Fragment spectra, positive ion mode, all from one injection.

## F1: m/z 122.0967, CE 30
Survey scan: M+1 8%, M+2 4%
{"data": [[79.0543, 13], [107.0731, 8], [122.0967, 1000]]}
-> Ion C8H12N+, likely [M+H]+ of C8H11N; structure open. This scan alone may not settle the call. Confidence 0.76. RT = 2.9 min.
Possible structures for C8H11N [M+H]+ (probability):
  2,4,6-Trimethylpyridine, Cc1cc(C)nc(C)c1: 0.37
  3,5-Xylidine, Cc1cc(C)cc(N)c1: 0.12
  2,6-Xylidine, Cc1cccc(C)c1N: 0.04
  none of these: 0.47

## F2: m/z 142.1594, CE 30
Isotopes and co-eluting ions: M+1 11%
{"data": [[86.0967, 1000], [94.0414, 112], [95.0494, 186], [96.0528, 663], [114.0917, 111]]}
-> Mass differences fit C4H8 to 86.0967. The ion is C9H20N+. Much of the strong signal is not assigned to this ion. RT = 3.0 min

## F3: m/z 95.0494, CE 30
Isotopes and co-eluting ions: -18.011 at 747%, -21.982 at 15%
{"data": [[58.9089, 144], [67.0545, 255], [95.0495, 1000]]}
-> Mass differences fit CO to 67.0545. [M+H]+ of C6H6O; best candidate, uncertain: Phenol, Oc1ccccc1. This scan alone may not settle the call. Confidence 0.64. RT = 2.7 min.
Possible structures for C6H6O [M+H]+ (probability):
  Phenol, Oc1ccccc1: 0.64
  bicyclo[2.2.0]hex-5-en-2-one, O=C1CC2C=CC12: 0.03
  none of these: 0.33

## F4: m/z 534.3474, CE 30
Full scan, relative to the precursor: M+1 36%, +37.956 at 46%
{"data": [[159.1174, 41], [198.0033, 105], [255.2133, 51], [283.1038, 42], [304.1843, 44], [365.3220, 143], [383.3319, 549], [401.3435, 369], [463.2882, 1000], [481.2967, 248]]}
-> Ion C27H52NO7S+, likely [M+NH4]+ of C27H48O7S; structure open. RT = 2.8 min

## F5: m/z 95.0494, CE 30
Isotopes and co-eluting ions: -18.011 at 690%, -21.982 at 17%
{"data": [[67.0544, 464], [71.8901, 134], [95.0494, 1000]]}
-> Mass differences fit CO to 67.0544. The ion is C6H7O+. This scan alone may not settle the call. Confidence 0.91. RT = 3.1 min

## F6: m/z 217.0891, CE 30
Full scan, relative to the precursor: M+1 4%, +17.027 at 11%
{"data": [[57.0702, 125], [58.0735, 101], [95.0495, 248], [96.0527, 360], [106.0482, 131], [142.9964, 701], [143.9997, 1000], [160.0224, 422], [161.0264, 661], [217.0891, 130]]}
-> Likely magnesium adduct ion: MgC4H16N3O4Na+. Confidence 0.55. RT = 2.8 min

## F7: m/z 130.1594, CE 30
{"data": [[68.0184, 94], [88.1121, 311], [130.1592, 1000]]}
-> Mass differences fit C3H6 to 88.1121. The ion is C8H20N+. Class: Organonitrogen compounds. This scan alone may not settle the call. Confidence 0.98. RT = 3.0 min

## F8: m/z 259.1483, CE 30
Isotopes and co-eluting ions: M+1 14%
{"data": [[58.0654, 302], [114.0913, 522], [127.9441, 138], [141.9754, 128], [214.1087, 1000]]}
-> Fragments with one fitting formula: 114.0913 C6H12NO+, 58.0654 C3H8N+. No formula scored well. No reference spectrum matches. RT = 2.7 min

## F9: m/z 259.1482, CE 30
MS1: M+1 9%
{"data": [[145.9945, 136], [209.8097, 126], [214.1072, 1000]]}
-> Ion formula probably C12H21N2O4+. The selected precursor is its M+2 isotope peak. Confidence 0.56. RT = 3.0 min

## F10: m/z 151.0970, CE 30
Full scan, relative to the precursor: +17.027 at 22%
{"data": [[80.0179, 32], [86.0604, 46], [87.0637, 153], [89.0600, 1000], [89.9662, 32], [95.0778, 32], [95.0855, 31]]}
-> Ion C6H15O4+, likely [M+H]+ of C6H14O4; structure open. Confidence 0.86. RT = 2.9 min.
Possible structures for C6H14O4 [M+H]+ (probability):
  Triethylene glycol, OCCOCCOCCO: 0.46
  none of these: 0.54

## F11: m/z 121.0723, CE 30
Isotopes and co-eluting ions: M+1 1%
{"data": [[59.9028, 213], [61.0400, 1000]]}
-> The ion is C2H9N4O2+. This scan alone may not settle the call. Confidence 0.96. RT = 3.0 min

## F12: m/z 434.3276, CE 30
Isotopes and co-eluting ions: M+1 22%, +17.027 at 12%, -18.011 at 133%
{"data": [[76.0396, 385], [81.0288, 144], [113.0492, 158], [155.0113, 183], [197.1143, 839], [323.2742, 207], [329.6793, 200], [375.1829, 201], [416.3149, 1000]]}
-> The ion is C26H44NO4+. RT = 2.7 min

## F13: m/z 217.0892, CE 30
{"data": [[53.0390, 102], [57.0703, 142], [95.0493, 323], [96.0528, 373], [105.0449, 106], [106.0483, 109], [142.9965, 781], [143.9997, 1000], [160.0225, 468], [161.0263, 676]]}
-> Likely magnesium adduct ion: MgC4H16N3O4Na+. Confidence 0.55. RT = 2.8 min

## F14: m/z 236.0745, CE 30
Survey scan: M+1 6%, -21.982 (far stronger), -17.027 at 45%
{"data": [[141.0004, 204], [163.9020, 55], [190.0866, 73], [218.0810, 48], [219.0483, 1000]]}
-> Mass differences fit NH3 to 219.0483. Peaks explained: 219.0483 C12H11O2S+, 141.0004 C6H5O2S+. Ion formula probably C12H14NO2S+. Confidence 0.88. RT = 2.8 min

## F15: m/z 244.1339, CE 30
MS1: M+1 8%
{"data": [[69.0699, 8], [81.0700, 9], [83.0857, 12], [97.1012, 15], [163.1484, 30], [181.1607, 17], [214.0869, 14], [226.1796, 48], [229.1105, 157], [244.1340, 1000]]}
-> Ion C15H18NO2+, likely [M+H]+ of C15H17NO2; structure open. Confidence 0.72. RT = 3.0 min.
Possible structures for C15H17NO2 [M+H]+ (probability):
  4-methoxy-N-(4-methoxyphenyl)-N-methylaniline, COc1ccc(N(C)c2ccc(OC)cc2)cc1: 0.17
  5,8-dimethoxy-1,2,3,4-tetrahydroacridine, COc1ccc(OC)c2nc3c(cc12)CCCC3: 0.05
  none of these: 0.78

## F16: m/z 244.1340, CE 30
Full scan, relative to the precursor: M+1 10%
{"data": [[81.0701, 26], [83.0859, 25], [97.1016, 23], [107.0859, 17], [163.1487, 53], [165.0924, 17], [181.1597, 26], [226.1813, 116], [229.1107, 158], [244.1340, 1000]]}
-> Ion C15H18NO2+, likely [M+H]+ of C15H17NO2; structure open. Confidence 0.70. RT = 3.1 min.
Possible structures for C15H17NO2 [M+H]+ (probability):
  4-methoxy-N-(4-methoxyphenyl)-N-methylaniline, COc1ccc(N(C)c2ccc(OC)cc2)cc1: 0.16
  5,8-dimethoxy-1,2,3,4-tetrahydroacridine, COc1ccc(OC)c2nc3c(cc12)CCCC3: 0.05
  none of these: 0.79

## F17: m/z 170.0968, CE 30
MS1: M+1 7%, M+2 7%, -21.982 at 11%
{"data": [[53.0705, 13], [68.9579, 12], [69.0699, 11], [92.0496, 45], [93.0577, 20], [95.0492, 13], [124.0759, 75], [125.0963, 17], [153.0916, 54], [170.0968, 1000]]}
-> Mass differences fit C6H6 to 92.0496. The ion is C12H12N+. RT = 2.9 min

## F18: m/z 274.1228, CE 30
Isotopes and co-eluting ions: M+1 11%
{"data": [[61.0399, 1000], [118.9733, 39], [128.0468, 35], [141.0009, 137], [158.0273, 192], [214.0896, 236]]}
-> Tentative formulas, best first: C11H20N3O3S+ 0.90. Top candidate: [M+H]+ of C11H19N3O3S. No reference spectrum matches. RT = 3.0 min

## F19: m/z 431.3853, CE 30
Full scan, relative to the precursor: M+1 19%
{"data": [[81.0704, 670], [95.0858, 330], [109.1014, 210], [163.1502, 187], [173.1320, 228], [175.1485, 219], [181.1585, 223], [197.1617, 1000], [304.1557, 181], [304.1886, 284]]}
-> Fragments with one fitting formula: 109.1014 C8H13+, 95.0858 C7H11+, 81.0704 C6H9+. No formula scored well. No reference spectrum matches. RT = 2.8 min

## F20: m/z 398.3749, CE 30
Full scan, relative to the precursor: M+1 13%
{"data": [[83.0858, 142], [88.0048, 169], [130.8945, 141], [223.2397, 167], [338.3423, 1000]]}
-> Fragments with one fitting formula: 83.0858 C6H11+. Tentative formulas, best first: C23H48N3O2+ 0.43. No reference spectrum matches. RT = 3.0 min

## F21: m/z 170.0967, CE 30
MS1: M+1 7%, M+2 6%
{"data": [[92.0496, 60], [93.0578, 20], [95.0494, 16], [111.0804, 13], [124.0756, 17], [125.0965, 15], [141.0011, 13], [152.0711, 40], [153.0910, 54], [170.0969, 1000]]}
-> Mass differences fit C6H6 to 92.0496. The ion is C12H12N+. RT = 2.7 min

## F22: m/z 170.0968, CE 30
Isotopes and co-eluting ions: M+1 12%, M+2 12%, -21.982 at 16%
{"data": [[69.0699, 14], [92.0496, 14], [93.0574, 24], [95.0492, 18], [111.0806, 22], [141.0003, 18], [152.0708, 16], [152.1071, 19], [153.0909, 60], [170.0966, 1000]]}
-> Mass differences fit C6H6 to 92.0496. The ion is C12H12N+. RT = 2.7 min

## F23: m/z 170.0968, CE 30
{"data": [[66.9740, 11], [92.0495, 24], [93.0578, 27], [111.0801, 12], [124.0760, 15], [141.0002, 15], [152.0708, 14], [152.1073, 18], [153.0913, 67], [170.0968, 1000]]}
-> Mass differences fit C6H6 to 92.0495. The ion is C12H12N+. RT = 3.1 min

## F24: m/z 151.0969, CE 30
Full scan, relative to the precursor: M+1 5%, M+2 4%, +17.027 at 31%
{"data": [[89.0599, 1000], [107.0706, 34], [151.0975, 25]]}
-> Likely Triethylene glycol, OCCOCCOCCO (C6H14O4, [M+H]+). Class: Organooxygen compounds. Confidence 0.81. RT = 2.9 min.
Possible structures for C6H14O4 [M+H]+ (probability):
  Triethylene glycol, OCCOCCOCCO: 0.81
  none of these: 0.19

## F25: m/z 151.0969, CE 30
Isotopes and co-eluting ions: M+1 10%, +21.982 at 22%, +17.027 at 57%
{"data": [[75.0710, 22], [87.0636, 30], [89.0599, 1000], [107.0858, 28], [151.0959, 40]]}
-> Ion C6H15O4+, likely [M+H]+ of C6H14O4; structure open. Confidence 0.77. RT = 3.0 min.
Possible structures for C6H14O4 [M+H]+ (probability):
  Triethylene glycol, OCCOCCOCCO: 0.41
  none of these: 0.59

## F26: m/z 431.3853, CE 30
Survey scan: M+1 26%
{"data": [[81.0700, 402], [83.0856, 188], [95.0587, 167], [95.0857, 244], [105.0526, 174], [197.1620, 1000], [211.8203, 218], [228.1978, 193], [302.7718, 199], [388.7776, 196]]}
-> Fragments with one fitting formula: 95.0857 C7H11+, 83.0856 C6H11+, 81.0700 C6H9+. No formula scored well. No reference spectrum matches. RT = 3.1 min

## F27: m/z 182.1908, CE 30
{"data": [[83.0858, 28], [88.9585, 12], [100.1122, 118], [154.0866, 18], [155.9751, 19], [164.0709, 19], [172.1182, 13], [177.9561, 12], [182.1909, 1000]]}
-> The ion is C12H24N+. This scan alone may not settle the call. Confidence 0.98. RT = 3.0 min

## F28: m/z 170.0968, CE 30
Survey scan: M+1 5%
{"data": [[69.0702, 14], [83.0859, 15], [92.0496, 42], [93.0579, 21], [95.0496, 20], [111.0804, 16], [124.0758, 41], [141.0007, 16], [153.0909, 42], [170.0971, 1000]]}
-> Mass differences fit C6H6 to 92.0496. The ion is C12H12N+. RT = 2.8 min

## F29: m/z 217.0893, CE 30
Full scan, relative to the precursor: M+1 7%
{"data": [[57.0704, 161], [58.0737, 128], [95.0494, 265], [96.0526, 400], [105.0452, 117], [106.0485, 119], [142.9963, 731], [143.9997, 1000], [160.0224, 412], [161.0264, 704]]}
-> Likely magnesium adduct ion: MgC4H16N3O4Na+. Confidence 0.55. RT = 2.9 min

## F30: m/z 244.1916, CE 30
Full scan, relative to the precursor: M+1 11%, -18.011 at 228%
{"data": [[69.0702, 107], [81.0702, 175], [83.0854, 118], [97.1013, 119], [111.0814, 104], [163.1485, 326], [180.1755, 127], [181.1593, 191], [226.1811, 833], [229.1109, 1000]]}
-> Mass differences fit H2O to 226.1811, CH2O2 + H2O to 180.1755. Ion formula probably C13H26NO3+. Confidence 0.82. RT = 3.1 min.
Possible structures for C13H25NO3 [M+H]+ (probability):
  12-formamidododecanoic acid, O=CNCCCCCCCCCCCC(=O)O: 0.09
  N-Undecanoylglycine, CCCCCCCCCCC(=O)NCC(=O)O: 0.03
  none of these: 0.88

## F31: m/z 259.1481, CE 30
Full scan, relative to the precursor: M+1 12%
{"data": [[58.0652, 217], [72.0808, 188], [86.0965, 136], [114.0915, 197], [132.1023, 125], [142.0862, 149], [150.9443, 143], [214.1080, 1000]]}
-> Fragments with one fitting formula: 114.0915 C6H12NO+, 72.0808 C4H10N+, 58.0652 C3H8N+. No formula scored well. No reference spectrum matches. RT = 2.8 min

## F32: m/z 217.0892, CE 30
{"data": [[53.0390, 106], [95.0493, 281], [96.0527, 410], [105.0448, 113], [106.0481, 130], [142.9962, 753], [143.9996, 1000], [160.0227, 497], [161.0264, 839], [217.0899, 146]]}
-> Likely magnesium adduct ion: MgC4H16N3O4Na+. Confidence 0.55. RT = 2.7 min

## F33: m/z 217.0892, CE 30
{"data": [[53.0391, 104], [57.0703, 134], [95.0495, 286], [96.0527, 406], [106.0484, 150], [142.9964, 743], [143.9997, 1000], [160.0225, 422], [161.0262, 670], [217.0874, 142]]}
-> Likely magnesium adduct ion: MgC4H16N3O4Na+. Confidence 0.55. RT = 3.0 min

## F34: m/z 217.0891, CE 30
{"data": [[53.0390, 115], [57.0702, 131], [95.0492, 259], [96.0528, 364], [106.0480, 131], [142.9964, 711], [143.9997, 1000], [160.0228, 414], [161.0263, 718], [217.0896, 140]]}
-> Likely magnesium adduct ion: MgC4H16N3O4Na+. Confidence 0.55. RT = 3.0 min

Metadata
Instrument: Thermo Q Exactive Plus Orbitrap
Study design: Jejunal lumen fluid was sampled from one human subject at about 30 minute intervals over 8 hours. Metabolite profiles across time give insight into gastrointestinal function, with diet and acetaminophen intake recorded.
Run type: pooled QC
Method: HILIC, positive mode
Sample metadata: material: Jejunum
Project: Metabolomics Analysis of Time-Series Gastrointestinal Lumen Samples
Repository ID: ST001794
